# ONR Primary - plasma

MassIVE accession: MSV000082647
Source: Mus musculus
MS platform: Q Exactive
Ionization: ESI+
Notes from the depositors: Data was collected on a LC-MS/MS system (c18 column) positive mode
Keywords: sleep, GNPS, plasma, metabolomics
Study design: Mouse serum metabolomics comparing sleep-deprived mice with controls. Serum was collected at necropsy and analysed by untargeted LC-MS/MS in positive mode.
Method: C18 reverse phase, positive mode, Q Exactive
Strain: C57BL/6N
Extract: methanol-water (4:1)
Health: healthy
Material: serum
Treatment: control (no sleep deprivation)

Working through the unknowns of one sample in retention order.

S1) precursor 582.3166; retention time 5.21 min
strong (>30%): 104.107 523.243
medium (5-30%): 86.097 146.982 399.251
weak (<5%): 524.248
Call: A weak lead: PC 20:3, C28H50NO8P, [M+Na]+.
Peak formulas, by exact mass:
  86.097 C5H12N+
  104.107 C5H14NO+
  146.982 C2H5NaO4P+
  523.243 C25H41NaO8P+ (loss of C3H9N)

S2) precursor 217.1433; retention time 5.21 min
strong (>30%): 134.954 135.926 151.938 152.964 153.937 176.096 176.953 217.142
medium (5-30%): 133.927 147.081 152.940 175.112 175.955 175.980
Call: Ion formula probably C11H21O4+.

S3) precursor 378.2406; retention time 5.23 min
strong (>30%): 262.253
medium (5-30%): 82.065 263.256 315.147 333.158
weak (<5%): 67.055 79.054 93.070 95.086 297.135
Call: Composition C18H37NO5P+; not identified further.

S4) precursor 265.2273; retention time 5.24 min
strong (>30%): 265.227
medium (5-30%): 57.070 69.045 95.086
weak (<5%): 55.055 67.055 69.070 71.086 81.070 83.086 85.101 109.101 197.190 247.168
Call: Likely formula C16H28N2O ([M+H]+, ion C16H29N2O+).
Structure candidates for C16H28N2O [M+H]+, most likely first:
  CCCCCCCCCCC(=O)CCn1ccnc1 (in silico): 0.09
  1-imidazol-1-yltridecan-1-one, CCCCCCCCCCCCC(=O)n1ccnc1: 0.09
  not listed: 0.82
Peak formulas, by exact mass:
  55.055 C4H7+
  57.070 C4H9+
  67.055 C5H7+
  69.045 C3H5N2+
  69.070 C5H9+
  71.086 C5H11+
  81.070 C6H9+
  83.086 C6H11+
  85.101 C6H13+
  95.086 C7H11+
  109.101 C8H13+
  197.190 C13H25O+ (loss of C3H4N2)
  265.227 C16H29N2O+ (precursor)

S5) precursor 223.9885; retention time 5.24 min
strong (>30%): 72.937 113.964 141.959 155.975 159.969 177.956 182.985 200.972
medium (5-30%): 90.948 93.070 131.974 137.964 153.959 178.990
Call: Reads as inorganic or metal-containing ion.

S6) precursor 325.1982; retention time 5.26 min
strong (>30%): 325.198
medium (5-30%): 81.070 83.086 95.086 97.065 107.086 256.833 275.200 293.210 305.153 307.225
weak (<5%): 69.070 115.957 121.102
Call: Ion formula probably C16H30NaO5+. Another ion of the same compound would help confirm this.
Peak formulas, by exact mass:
  69.070 C5H9+
  81.070 C6H9+
  83.086 C6H11+
  95.086 C7H11+
  97.065 C6H9O+
  107.086 C8H11+
  121.102 C9H13+
  325.198 C16H30NaO5+ (precursor)

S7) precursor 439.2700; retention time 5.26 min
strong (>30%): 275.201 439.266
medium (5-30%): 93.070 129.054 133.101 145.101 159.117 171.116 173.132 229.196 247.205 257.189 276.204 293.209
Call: Ion formula probably C24H39O7+.
Peak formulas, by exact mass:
  93.070 C7H9+
  129.054 C6H9O3+
  133.101 C10H13+
  145.101 C11H13+
  159.117 C12H15+
  173.132 C13H17+
  247.205 C17H27O+
  257.189 C18H25O+
  275.201 C18H27O2+
  439.266 C24H39O7+ (precursor)

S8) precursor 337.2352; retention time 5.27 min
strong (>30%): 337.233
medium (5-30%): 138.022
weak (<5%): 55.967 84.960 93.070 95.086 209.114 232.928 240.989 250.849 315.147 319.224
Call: Ion formula probably C18H34NaO4+. This scan alone may not settle the call.

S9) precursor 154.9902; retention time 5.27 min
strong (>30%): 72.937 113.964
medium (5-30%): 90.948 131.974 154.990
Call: Reads as inorganic or metal-containing ion.

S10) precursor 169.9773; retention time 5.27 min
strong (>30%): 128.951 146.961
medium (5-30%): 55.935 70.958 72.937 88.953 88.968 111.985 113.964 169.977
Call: Reads as inorganic or metal-containing ion.

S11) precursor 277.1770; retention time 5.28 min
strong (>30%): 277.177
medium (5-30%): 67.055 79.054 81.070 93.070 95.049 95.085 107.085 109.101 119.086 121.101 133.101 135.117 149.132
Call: Ion formula probably C15H26NaO3+.
Peak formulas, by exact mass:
  67.055 C5H7+
  79.054 C6H7+
  81.070 C6H9+
  93.070 C7H9+
  95.049 C6H7O+
  95.085 C7H11+
  107.085 C8H11+
  109.101 C8H13+
  119.086 C9H11+
  121.101 C9H13+
  133.101 C10H13+
  135.117 C10H15+
  149.132 C11H17+
  277.177 C15H26NaO3+ (precursor)

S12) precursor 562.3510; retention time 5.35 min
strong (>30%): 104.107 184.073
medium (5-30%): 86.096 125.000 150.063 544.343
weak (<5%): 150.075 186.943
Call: Probably PC 20:2, C28H52NO8P, as [M+H]+.
Peak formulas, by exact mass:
  86.096 C5H12N+
  104.107 C5H14NO+
  125.000 C2H6O4P+
  184.073 C5H15NO4P+

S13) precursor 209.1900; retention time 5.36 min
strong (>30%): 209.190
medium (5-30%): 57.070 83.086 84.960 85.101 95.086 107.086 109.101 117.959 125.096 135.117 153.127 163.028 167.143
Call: Composition C14H25O+; not identified further.
Structure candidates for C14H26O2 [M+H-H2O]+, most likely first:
  2,4,7,9-Tetramethyl-5-decyne-4,7-diol, CC(C)CC(C)(O)C#CC(C)(O)CC(C)C: 0.28
  not listed: 0.72
Peak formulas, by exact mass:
  57.070 C4H9+
  83.086 C6H11+
  85.101 C6H13+
  95.086 C7H11+
  107.086 C8H11+
  109.101 C8H13+
  125.096 C8H13O+ (loss of C6H12)
  135.117 C10H15+ (loss of C4H10O)
  153.127 C10H17O+ (loss of C4H8)
  167.143 C11H19O+ (loss of C3H6)
  209.190 C14H25O+ (precursor)

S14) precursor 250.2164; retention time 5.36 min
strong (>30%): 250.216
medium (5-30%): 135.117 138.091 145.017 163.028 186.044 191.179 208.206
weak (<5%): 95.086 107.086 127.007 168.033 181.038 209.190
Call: Composition C16H28NO+; not identified further. Another ion of the same compound would help confirm this.

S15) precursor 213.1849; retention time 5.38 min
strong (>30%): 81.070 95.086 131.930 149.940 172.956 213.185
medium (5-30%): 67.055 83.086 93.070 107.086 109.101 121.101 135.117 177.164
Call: Likely formula C13H24O2 ([M+H]+, ion C13H25O2+).
Peak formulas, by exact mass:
  67.055 C5H7+
  81.070 C6H9+
  83.086 C6H11+
  93.070 C7H9+
  95.086 C7H11+
  107.086 C8H11+
  109.101 C8H13+
  135.117 C10H15+ (loss of C3H10O2)
  177.164 C13H21+ (loss of 2 H2O)
  213.185 C13H25O2+ (precursor)

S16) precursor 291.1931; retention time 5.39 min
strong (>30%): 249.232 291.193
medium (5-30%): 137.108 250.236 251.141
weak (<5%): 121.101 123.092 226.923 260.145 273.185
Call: Composition C16H28NaO3+; not identified further. Another ion of the same compound would help confirm this.

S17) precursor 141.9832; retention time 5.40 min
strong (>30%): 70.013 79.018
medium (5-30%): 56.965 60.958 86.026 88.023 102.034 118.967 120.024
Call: Small ions: 79.018 C5H3O+.

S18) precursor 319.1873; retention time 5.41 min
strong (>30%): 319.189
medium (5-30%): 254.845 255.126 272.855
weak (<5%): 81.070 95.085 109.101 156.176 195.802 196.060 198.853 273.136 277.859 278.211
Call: Small ions: 109.101 C8H13+, 95.085 C7H11+, 81.070 C6H9+.

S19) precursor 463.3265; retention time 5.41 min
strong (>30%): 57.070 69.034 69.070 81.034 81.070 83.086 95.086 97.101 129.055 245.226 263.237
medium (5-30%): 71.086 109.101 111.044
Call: Likely formula C24H46O8 ([M+H]+, ion C24H47O8+). Likely class: Fatty Acyls.
Structure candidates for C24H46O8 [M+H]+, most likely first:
  CCCCCCCCC1OC1CCCCCCCC(=O)OCC(O)C(O)C(O)C(O)CO: 0.09
  CCCCCCCCC(O)C(O)CCCCCCCC(=O)OCC(O)C1OCC(O)C1O (in silico): 0.07
  not listed: 0.84
Peak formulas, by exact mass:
  57.070 C4H9+
  69.034 C4H5O+
  69.070 C5H9+
  71.086 C5H11+
  81.034 C5H5O+
  81.070 C6H9+
  83.086 C6H11+
  95.086 C7H11+
  97.101 C7H13+
  109.101 C8H13+
  111.044 C6H7O2+
  129.055 C6H9O3+
  245.226 C18H29+

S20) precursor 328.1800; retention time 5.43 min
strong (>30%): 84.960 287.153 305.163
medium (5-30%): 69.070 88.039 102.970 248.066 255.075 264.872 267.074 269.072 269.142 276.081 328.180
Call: Small ions: 88.039 C3H6NO2+, 69.070 C5H9+.

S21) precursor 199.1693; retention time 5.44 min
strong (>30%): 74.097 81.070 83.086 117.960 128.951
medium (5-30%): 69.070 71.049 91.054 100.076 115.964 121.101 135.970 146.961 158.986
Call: Likely formula C12H22O2 ([M+H]+, ion C12H23O2+). Much of the strong signal is not assigned to this ion.

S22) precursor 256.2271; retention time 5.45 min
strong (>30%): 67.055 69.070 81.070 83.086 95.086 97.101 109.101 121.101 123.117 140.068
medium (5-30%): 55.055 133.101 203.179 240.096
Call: Likely formula C15H26O2 ([M+NH4]+, ion C15H30NO2+).
Peak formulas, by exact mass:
  55.055 C4H7+
  67.055 C5H7+
  69.070 C5H9+
  81.070 C6H9+
  83.086 C6H11+
  95.086 C7H11+
  97.101 C7H13+
  109.101 C8H13+
  121.101 C9H13+
  123.117 C9H15+
  133.101 C10H13+
  203.179 C15H23+ (loss of 2 H2O + NH3)

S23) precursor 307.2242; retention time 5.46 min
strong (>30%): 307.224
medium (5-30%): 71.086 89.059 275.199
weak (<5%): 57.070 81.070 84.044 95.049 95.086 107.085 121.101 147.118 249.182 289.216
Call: Ion formula probably C17H32NaO3+. This scan alone may not settle the call.
Peak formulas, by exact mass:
  57.070 C4H9+
  71.086 C5H11+
  81.070 C6H9+
  95.049 C6H7O+
  95.086 C7H11+
  107.085 C8H11+
  121.101 C9H13+
  249.182 C14H26NaO2+ (loss of C3H6O)
  307.224 C17H32NaO3+ (precursor)

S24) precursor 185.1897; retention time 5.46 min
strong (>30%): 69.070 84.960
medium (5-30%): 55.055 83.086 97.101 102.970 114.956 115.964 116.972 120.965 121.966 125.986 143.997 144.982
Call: Ion formula probably C12H25O+. Much of the strong signal is not assigned to this ion.

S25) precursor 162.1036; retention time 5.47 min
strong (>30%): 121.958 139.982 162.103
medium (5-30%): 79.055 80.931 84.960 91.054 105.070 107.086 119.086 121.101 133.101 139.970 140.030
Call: Small ions: 133.101 C10H13+, 121.101 C9H13+, 119.086 C9H11+, 107.086 C8H11+, 105.070 C8H9+, 91.054 C7H7+, 79.055 C6H7+.

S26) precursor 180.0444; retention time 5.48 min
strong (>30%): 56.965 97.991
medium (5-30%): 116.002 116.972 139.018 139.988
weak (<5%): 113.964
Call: Likely calcium adduct ion: CaC6H10N3O+.

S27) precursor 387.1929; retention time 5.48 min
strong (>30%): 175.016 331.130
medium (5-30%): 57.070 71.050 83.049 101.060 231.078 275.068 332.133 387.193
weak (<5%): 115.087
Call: Ion formula probably C21H27N2O5+.

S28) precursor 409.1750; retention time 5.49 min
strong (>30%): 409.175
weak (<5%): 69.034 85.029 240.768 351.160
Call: Ion formula probably C21H26N2NaO5+. Another ion of the same compound would help confirm this.

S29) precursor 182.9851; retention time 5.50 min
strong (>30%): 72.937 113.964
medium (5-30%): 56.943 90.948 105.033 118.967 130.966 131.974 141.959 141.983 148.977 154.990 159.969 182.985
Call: Reads as inorganic or metal-containing ion.
